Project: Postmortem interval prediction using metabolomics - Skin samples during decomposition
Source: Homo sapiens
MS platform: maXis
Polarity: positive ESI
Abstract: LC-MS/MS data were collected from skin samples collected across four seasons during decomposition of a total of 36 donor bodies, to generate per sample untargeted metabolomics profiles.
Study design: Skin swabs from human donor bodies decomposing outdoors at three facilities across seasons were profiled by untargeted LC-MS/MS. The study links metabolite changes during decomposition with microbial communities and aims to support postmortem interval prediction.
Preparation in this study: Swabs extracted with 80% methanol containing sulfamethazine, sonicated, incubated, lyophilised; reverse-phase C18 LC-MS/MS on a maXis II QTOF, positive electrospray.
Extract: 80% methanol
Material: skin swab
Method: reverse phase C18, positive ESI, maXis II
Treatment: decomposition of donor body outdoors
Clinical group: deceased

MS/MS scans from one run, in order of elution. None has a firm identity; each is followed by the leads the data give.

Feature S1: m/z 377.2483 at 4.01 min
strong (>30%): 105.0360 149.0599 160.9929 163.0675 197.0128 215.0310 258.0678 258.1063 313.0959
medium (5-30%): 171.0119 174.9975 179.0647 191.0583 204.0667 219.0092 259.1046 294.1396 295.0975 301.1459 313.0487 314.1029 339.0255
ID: No confident formula. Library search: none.

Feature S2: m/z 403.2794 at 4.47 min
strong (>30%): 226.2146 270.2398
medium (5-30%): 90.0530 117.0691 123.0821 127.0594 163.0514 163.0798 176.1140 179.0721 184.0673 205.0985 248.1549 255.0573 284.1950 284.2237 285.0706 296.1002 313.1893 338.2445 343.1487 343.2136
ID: Fragment formulas: 284.2237 C16H30NO3+, 226.2146 C14H28NO+. Tentative composition C20H39N2O6+. Confidence 0.58.
Structure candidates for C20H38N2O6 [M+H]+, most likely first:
- CCCCCCCCCCCC(=O)NCCN(CCOCC(=O)O)CC(=O)O: 0.38
- none of these: 0.62

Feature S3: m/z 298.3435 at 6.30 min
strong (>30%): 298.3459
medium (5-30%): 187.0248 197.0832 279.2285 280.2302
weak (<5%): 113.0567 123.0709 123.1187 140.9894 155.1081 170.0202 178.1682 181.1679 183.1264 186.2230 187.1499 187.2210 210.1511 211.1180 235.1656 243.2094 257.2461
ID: No confident formula. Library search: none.

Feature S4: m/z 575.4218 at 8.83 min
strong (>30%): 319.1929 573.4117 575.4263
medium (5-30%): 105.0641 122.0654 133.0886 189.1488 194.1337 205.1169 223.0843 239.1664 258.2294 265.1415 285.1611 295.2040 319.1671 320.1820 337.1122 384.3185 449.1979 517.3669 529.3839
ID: Precursor loses C2H6O to 529.3839. Small ions: 105.0641 C3H9N2O2+. No confident formula. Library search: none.

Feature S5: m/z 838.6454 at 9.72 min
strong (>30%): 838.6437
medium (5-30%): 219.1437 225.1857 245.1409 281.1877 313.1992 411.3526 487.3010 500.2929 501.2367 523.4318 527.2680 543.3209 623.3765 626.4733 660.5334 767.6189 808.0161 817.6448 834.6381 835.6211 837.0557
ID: A weak lead: HexCer 40:1;O4, C46H89NO10, [M+Na]+. This ion alone may not settle the call. Confidence 0.57.
